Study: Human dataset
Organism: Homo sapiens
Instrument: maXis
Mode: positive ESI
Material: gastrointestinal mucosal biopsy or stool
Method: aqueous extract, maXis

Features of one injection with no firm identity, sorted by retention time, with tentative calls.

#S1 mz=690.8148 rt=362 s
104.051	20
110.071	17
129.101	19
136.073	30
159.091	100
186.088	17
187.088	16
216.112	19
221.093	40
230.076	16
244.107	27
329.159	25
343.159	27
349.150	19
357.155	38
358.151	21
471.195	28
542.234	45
Low-mass fragments fit 159.091 C10H11N2+. Commonly read as 159.091 (tryptophan immonium), though other structures fit. No formula scored well. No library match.

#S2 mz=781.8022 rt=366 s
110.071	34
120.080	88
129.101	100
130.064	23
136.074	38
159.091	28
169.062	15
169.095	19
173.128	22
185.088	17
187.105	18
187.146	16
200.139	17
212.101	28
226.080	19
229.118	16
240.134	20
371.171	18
Low-mass fragments fit 159.091 C10H11N2+, 130.064 C9H8N+. Commonly read as 159.091 (tryptophan immonium), 130.064 (indole methylene), though other structures fit. No formula scored well. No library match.

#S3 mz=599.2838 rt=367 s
110.069	15
120.080	19
129.101	13
227.108	15
228.166	14
235.108	13	C15H13N3+•
253.132	25	C16H17N2O+
255.152	15	C9H23N2O6+
285.124	19	C16H17N2O3+
286.128	16	C13H20NO6+
299.136	100	C17H19N2O3+
300.138	14
313.151	25
462.211	14	C27H30N2O5+•
509.228	13
582.257	33	C34H36N3O6+ (loss of NH3)
583.263	29	C34H37N3O6+•
599.287	19	precursor
Tentative composition C34H39N4O6+.

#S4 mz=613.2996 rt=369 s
162.080	13
175.093	17
221.134	14
239.121	12	C8H19N2O6+
267.112	13	C16H15N2O2+
299.137	57	C17H19N2O3+
300.144	18	C14H22NO6+
313.153	100	C18H21N2O3+
314.159	16
315.172	12	C23H23O+
425.224	15	C33H29+ (loss of C2H12N4O6)
490.212	19	C33H30O4+•
509.233	16
522.238	15	C32H32N3O4+ (loss of C3H9NO2)
596.273	42	C35H38N3O6+ (loss of NH3)
597.279	22	C35H39N3O6+•
598.278	14	C34H38N4O6+•
613.298	27	precursor
C35H41N4O6+; most likely C35H40N4O6 as [M+H]+. No structure assigned. Likely class: Tetrapyrroles and derivatives.
Structure candidates for C35H40N4O6 [M+H]+, most likely first: C=CC1=C(C)C(=Cc2[nH]c(Cc3[nH]c(C=C4NC(=O)C(C)=C4C=C)c(C)c3CCC(=O)OC)c(CCC(=O)OC)c2C)NC1=O 0.30 | C=C=c1c(C)c(O)[nH]c1=Cc1[nH]c(Cc2[nH]c(C=c3[nH]c(O)c(C)c3=C=C)c(C)c2CC(C)C(=O)O)c(CC(C)C(=O)O)c1C 0.18 | C=CC1=C(C)C(=O)NC1=Cc1[nH]c(Cc2[nH]c(C=C3NC(=O)C(C)=C3C=C)c(C)c2CC(C)C(=O)O)c(CC(C)C(=O)O)c1C 0.17 | none of these 0.35

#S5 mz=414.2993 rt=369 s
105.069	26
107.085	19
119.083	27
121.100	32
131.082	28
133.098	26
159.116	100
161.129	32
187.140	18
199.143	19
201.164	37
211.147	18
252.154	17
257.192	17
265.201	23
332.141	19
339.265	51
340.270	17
Ion formula C26H40NO3+; adduct and structure open.

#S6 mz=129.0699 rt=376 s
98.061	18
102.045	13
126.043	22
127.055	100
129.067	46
Tentative composition C10H9+. This spectrum alone may not be enough to confirm it.

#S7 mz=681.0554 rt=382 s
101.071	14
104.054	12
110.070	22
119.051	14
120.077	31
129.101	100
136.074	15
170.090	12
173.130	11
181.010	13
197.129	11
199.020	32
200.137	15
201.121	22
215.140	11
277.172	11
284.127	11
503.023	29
Low-mass fragments fit 101.071 C4H9N2O+. No formula scored well. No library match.

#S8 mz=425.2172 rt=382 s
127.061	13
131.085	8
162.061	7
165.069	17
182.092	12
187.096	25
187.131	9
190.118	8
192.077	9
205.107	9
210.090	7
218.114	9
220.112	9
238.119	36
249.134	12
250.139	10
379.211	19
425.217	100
Losses from the precursor: CH2O2 to 379.211. Low-mass fragments fit 131.085 C10H11+. No formula scored well. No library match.

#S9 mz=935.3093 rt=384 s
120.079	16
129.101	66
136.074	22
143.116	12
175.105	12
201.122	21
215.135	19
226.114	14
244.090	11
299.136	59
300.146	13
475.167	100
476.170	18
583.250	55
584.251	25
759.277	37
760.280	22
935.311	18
Losses from the precursor: C6H8O6 to 759.277. No formula scored well. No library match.

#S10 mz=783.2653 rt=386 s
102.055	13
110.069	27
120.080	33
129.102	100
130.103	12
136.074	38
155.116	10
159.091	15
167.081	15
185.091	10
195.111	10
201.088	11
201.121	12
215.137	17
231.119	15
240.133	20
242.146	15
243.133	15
Low-mass fragments fit 102.055 C4H8NO2+. No formula scored well. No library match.

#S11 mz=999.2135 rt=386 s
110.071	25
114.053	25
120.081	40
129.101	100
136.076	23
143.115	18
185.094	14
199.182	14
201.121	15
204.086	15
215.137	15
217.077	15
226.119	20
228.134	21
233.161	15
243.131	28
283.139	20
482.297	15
No formula scored well. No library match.

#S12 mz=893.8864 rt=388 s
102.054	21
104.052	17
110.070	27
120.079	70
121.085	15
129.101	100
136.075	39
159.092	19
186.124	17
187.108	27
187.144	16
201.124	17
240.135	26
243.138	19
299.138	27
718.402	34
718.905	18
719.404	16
Low-mass fragments fit 102.054 C4H8NO2+. No formula scored well. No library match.

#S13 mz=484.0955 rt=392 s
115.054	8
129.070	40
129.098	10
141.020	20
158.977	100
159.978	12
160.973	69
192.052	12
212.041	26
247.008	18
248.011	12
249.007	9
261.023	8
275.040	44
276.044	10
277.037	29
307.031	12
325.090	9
Low-mass fragments fit 129.070 C10H9+, 115.054 C9H7+. Tentative formulas, best first: C15H23N3O13P+ (96% of fragment height). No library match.

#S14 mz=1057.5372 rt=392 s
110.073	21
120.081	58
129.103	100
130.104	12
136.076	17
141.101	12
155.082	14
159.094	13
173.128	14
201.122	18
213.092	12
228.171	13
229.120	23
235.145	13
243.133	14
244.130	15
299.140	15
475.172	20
Low-mass fragments fit 136.076 C8H10NO+. Commonly read as 136.076 (tyrosine immonium), though other structures fit. No formula scored well. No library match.

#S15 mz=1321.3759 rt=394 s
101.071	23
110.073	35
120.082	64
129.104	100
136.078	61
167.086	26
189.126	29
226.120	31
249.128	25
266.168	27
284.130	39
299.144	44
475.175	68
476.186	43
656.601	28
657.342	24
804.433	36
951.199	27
Low-mass fragments fit 101.071 C4H9N2O+. No formula scored well. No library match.
